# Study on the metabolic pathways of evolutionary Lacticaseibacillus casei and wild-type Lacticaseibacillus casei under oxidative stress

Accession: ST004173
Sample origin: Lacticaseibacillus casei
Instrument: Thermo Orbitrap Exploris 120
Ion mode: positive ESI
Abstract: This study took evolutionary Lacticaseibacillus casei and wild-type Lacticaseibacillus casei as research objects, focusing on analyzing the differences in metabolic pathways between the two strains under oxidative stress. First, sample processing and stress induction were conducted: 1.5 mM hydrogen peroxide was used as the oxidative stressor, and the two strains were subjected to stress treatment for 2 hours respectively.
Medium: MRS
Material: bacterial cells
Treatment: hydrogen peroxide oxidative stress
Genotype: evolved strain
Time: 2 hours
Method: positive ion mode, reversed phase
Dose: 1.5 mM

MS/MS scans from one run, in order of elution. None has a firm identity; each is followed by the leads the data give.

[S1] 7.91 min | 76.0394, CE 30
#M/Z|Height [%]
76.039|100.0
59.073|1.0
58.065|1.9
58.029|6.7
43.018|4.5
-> Tentatively Acetohydroxamic acid, CC(=O)NO or a related isomer (C2H5NO2, [M+H]+).

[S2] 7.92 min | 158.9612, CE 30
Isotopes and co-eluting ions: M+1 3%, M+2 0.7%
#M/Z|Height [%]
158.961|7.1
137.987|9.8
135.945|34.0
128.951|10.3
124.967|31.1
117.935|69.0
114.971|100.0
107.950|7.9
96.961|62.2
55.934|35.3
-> Likely inorganic or metal-containing ion.

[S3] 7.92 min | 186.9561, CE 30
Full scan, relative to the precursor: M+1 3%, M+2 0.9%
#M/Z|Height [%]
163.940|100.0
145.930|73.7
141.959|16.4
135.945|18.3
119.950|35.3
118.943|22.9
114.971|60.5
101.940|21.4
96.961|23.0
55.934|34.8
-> Likely inorganic or metal-containing ion.

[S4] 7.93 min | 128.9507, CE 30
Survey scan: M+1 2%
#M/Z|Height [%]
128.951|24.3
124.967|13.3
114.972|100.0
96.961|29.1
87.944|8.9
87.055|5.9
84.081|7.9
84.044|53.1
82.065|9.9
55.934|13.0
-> Likely iron adduct ion: FeC2H3NO2+.

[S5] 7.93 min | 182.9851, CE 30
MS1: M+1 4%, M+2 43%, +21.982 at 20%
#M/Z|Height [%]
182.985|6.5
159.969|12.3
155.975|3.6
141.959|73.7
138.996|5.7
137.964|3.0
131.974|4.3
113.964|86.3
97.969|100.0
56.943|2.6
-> Likely inorganic or metal-containing ion.

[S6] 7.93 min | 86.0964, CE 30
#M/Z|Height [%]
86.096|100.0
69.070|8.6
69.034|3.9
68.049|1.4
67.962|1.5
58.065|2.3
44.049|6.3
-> Ion C5H12N+, likely [M+H]+ of C5H11N; structure open. The spectrum may be mixed.
Assigned peaks: m/z 44.049 C2H6N+ (C3H6 lost); m/z 58.065 C3H8N+ (C2H4 lost); m/z 69.070 C5H9+ (NH3 lost); m/z 86.096 C5H12N+ precursor

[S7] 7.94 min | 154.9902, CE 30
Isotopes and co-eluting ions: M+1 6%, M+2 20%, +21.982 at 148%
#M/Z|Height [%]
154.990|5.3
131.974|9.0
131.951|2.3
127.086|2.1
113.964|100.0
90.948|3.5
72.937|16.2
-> Likely inorganic or metal-containing ion.

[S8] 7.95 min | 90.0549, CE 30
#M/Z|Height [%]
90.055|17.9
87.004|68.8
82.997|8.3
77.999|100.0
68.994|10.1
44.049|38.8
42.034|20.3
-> Ion C3H8NO2+, likely [M+H]+ of C3H7NO2; structure open. Much of the strong signal is not assigned to this ion. The spectrum may be mixed.

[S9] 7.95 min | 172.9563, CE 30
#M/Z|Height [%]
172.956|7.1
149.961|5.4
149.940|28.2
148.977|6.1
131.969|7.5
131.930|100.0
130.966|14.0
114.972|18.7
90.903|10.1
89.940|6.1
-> Likely inorganic or metal-containing ion.

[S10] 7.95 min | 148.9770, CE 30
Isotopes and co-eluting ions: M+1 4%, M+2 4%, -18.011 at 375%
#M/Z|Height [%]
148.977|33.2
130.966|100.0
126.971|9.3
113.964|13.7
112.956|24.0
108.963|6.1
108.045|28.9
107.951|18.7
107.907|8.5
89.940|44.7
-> Likely inorganic or metal-containing ion.

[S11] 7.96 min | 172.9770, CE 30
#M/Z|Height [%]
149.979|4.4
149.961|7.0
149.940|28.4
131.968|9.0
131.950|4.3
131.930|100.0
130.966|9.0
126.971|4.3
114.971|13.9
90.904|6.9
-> Likely inorganic or metal-containing ion. The spectrum may be mixed.

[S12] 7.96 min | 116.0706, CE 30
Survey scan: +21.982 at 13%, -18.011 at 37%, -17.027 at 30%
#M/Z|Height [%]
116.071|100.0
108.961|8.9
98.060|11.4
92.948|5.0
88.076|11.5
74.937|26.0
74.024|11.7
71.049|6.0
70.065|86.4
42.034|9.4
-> [M+H]+ of C5H9NO2; probably Proline, O=C(O)C1CCCN1 or a near isomer. Class: Carboxylic acids and derivatives.
Possible structures for C5H9NO2 [M+H]+ (probability): Proline, O=C(O)C1CCCN1 0.38; 2-(prop-1-enylamino)acetic acid, CC=CNCC(=O)O 0.03; something else 0.59
Assigned peaks: m/z 42.034 C2H4N+ (C3H6O2 lost); m/z 70.065 C4H8N+ (CH2O2 lost); m/z 71.049 C4H7O+ (CH3NO lost); m/z 74.024 C2H4NO2+ (C3H6 lost); m/z 88.076 C4H10NO+ (CO lost); m/z 98.060 C5H8NO+ (H2O lost); m/z 116.071 C5H10NO2+ precursor

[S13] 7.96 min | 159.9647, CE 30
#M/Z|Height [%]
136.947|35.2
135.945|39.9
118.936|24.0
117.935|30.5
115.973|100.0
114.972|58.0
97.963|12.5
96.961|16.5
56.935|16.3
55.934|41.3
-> Likely inorganic or metal-containing ion. The spectrum may be mixed.

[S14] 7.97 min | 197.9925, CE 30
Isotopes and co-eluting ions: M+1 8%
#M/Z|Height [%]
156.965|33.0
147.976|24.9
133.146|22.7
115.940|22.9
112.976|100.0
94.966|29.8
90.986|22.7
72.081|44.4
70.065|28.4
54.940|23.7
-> Likely inorganic or metal-containing ion.

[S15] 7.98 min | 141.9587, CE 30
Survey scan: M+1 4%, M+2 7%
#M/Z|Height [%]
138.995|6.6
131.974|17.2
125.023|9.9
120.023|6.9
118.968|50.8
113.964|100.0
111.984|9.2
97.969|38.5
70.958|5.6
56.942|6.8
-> Likely inorganic or metal-containing ion.

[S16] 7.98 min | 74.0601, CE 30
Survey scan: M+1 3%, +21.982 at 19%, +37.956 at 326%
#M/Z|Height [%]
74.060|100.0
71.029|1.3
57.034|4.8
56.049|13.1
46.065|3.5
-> Ion C3H8NO+, likely [M+H]+ of C3H7NO; structure open.
Possible structures for C3H7NO [M+H]+ (probability): Aminoacetone, CC(=O)CN 0.22; Propanamide, CCC(N)=O 0.09; 2-aminoprop-2-en-1-ol, C=C(N)CO 0.03; something else 0.66
Assigned peaks: m/z 46.065 C2H8N+ (CO lost); m/z 56.049 C3H6N+ (H2O lost); m/z 57.034 C3H5O+ (NH3 lost); m/z 74.060 C3H8NO+ precursor

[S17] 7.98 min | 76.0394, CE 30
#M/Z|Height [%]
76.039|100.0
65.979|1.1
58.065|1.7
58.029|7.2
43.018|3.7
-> Tentatively Acetohydroxamic acid, CC(=O)NO or a related isomer (C2H5NO2, [M+H]+).
Possible structures for C2H5NO2 [M+H]+ (probability): Acetohydroxamic acid, CC(=O)NO 0.41; Glycine, NCC(=O)O 0.06; something else 0.53
Assigned peaks: m/z 58.029 C2H4NO+ (H2O lost); m/z 76.039 C2H6NO2+ precursor

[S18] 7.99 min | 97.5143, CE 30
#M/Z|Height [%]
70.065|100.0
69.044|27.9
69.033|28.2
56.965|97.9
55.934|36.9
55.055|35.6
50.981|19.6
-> No confident formula. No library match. The spectrum may be mixed.

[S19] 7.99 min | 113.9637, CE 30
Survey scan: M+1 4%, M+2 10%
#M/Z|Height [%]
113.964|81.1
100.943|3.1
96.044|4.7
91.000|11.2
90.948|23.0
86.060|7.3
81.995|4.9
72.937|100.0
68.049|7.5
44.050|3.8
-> No confident formula. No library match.

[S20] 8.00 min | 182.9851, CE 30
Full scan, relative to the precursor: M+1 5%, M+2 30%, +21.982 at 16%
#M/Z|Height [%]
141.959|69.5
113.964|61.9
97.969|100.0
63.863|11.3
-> Likely inorganic or metal-containing ion.
